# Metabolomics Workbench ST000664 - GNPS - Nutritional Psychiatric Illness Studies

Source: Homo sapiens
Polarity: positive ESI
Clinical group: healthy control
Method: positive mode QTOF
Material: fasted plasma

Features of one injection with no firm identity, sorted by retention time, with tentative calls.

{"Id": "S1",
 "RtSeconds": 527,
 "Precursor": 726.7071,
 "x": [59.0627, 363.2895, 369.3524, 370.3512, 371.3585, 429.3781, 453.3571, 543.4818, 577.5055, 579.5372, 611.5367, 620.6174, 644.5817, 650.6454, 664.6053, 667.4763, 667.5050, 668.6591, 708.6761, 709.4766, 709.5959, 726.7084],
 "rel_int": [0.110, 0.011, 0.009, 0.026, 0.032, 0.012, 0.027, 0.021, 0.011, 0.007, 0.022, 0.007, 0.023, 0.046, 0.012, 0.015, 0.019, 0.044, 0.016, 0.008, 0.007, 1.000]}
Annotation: Best ion formula, uncertain: C49H92NO2+. This scan alone may not settle the call.

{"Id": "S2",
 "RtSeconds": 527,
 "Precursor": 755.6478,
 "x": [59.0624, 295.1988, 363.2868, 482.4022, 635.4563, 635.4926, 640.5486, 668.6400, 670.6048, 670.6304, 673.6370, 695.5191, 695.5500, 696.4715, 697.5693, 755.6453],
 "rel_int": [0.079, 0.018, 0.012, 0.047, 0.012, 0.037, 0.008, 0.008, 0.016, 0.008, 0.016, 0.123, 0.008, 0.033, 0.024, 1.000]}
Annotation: Best ion formula, uncertain: C44H87N2O7+. This ion alone may not settle the call.

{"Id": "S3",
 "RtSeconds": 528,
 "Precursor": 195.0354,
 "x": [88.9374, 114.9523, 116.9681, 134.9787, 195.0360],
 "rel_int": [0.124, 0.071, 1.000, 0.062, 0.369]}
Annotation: Reads as inorganic or metal-containing ion.

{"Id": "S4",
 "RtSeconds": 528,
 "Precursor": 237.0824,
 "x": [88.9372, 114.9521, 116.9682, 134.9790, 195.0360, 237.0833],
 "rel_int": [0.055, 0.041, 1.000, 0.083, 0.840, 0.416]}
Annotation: Likely calcium adduct ion: CaC8H21O3S+.

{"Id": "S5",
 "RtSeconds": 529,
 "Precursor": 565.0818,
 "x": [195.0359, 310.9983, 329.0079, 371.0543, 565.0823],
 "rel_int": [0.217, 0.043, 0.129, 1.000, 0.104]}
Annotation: Ranked ion formulas (unconfirmed): C27H22N2O8PS+ 0.13.

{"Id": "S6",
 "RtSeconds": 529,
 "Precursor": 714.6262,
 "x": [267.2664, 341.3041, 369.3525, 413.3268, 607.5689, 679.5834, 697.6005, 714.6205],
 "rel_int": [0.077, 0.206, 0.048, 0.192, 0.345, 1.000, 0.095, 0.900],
 "ion": ["C18H35O+", "C21H41O3+", "C27H45+", "C24H45O5+", "C39H75O4+", "C42H79O6+ loss of H2O + NH3", "C42H81O7+ loss of NH3", "C42H84NO7+ precursor"]}
Annotation: Best ion formula, uncertain: C42H84NO7+.

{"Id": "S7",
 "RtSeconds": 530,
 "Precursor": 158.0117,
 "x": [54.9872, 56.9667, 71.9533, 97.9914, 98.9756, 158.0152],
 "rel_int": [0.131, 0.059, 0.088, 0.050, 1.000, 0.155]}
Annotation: Reads as inorganic or metal-containing ion.

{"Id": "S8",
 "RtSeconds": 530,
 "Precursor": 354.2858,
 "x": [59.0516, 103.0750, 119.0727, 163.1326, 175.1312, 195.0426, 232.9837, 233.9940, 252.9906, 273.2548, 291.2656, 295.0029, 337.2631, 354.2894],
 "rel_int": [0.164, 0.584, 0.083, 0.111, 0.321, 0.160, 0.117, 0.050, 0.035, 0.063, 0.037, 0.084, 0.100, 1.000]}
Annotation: Fragments with one fitting formula: 163.1326 C8H19O3+.

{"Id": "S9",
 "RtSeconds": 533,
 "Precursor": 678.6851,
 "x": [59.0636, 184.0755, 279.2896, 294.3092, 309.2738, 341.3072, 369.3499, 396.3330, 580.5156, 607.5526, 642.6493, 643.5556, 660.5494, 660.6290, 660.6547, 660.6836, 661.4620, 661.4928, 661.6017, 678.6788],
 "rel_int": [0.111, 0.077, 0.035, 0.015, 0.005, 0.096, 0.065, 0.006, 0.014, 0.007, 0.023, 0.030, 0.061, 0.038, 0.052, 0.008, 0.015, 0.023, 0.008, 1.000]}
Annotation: Reads as inorganic or metal-containing ion. This scan alone may not settle the call.

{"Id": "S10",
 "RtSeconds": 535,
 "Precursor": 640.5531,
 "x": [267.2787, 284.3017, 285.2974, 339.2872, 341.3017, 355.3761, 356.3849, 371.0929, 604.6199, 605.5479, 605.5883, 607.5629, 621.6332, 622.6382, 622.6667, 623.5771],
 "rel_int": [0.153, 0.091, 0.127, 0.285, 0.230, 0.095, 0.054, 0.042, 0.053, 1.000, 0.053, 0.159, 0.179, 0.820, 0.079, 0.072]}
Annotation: Reads as inorganic or metal-containing ion.

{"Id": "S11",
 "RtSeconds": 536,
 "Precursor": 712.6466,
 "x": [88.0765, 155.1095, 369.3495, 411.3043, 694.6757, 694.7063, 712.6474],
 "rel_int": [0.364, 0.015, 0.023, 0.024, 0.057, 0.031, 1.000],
 "ion": ["C4H10NO+", "", "C27H45+", "", "", "", "C43H86NO6+ precursor"]}
Annotation: Best ion formula, uncertain: C43H86NO6+.

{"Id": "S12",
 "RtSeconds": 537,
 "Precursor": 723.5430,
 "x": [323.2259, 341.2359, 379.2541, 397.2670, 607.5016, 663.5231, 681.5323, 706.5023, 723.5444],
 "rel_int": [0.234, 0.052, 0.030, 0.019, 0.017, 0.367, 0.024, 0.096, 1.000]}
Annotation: Losses from the precursor: C2H4O2 to 663.5231. Ranked ion formulas (unconfirmed): C39H81O7P2+ 0.17; C41H76N2O6P+ 0.15.

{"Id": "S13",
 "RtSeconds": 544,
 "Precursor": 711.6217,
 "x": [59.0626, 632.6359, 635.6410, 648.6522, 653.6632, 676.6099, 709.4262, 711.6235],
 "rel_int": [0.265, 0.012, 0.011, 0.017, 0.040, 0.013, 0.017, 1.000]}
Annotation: Best ion formula, uncertain: C42H83N2O6+. This ion alone may not settle the call.

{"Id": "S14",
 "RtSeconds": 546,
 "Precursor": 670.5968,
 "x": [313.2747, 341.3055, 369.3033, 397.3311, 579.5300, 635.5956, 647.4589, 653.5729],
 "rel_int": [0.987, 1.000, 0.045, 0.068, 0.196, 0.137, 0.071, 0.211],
 "ion": ["C19H37O3+", "C21H41O3+", "", "C24H45O4+", "C37H71O4+ loss of C3H9NO2", "", "", "C40H77O6+ loss of NH3"]}
Annotation: Best ion formula, uncertain: C40H80NO6+.

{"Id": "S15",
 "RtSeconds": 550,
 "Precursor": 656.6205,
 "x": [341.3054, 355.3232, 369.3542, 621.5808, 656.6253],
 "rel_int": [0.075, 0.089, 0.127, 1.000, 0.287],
 "ion": ["C21H41O3+", "", "", "C40H77O4+ loss of H2O + NH3", "C40H82NO5+ precursor"]}
Annotation: Best ion formula, uncertain: C40H82NO5+.

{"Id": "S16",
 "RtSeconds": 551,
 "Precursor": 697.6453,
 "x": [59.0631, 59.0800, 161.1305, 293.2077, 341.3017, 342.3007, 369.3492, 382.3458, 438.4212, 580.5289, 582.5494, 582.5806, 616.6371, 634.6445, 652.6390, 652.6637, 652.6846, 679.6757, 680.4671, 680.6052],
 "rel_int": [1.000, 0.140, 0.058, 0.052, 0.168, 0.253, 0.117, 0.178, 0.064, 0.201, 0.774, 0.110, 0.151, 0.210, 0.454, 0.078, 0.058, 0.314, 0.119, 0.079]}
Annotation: Best ion formula, uncertain: C42H85N2O5+. This ion alone may not settle the call.

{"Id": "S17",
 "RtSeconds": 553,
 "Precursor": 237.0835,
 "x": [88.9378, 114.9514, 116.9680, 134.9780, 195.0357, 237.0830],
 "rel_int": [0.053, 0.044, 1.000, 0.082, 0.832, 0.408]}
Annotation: Likely calcium adduct ion: CaC8H21O3S+.

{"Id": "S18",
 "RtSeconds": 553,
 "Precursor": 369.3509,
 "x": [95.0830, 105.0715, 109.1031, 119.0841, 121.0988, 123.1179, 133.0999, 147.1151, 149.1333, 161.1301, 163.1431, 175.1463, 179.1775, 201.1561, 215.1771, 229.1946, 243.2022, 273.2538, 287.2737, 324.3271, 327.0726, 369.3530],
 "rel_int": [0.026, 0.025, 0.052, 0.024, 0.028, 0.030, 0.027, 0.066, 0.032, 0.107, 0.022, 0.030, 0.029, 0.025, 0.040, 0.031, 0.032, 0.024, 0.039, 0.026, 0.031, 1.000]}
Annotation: Fragments with one fitting formula: 163.1431 C7H19N2O2+, 149.1333 C11H17+, 123.1179 C9H15+.

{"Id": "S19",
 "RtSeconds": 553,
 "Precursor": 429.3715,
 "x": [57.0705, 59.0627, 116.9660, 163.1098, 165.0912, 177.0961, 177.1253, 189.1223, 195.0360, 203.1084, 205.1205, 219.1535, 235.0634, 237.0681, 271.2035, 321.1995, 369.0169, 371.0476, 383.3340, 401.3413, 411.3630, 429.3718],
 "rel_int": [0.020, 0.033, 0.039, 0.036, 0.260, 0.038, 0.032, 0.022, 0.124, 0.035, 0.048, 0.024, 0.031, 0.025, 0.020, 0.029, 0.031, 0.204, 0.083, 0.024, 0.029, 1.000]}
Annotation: The ion is C29H49O2+. This scan alone may not settle the call.

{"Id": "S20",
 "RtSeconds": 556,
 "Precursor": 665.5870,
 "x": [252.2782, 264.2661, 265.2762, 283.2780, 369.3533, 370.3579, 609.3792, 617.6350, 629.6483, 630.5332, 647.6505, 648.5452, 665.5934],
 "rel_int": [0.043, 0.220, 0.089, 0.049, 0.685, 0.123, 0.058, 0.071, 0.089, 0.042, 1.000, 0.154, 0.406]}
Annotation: Best ion formula, uncertain: C45H77O3+. This spectrum alone may not be enough to confirm it.

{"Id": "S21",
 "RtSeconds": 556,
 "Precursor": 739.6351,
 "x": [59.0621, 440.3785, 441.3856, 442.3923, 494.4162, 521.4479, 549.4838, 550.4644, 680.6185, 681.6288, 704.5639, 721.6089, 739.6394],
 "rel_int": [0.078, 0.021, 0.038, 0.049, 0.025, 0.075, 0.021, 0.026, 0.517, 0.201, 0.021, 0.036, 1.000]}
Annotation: Ranked ion formulas (unconfirmed): C47H83N2O4+ 0.12.

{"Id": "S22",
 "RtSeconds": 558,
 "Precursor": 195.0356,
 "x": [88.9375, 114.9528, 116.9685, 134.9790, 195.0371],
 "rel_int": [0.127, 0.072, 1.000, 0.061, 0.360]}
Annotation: Reads as inorganic or metal-containing ion.
